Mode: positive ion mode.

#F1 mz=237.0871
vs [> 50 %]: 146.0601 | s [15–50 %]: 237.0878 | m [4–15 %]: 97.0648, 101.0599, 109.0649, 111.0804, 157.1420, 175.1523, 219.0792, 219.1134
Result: Best ion formula, uncertain: C11H13N2O4+. This scan alone may not settle the call. Retention time: 66 s.
Annotated peaks: m/z 97.0648 C6H9O+; m/z 101.0599 C5H9O2+; m/z 109.0649 C7H9O+; m/z 111.0804 C7H11O+; m/z 146.0601 C9H8NO+ (loss of C2H5NO3); m/z 237.0878 C11H13N2O4+ precursor

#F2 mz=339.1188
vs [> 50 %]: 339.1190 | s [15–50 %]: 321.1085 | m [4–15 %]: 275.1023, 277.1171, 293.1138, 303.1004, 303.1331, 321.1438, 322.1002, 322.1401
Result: C15H19N2O7+; most likely C15H18N2O7 as [M+H]+. No structure assigned. Retention time: 65 s.
Annotated peaks: m/z 275.1023 C14H15N2O4+ (loss of CH2O2 + H2O); m/z 293.1138 C14H17N2O5+ (loss of CH2O2); m/z 321.1085 C15H17N2O6+ (loss of H2O); m/z 339.1190 C15H19N2O7+ precursor

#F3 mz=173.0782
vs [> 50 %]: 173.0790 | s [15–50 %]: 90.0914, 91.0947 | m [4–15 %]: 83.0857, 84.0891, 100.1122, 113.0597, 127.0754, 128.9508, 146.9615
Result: Best ion formula, uncertain: C6H14NaO4+. Retention time: 65 s.

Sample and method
Source given for the study: environmental samples
Instrument: Q Exactive
Study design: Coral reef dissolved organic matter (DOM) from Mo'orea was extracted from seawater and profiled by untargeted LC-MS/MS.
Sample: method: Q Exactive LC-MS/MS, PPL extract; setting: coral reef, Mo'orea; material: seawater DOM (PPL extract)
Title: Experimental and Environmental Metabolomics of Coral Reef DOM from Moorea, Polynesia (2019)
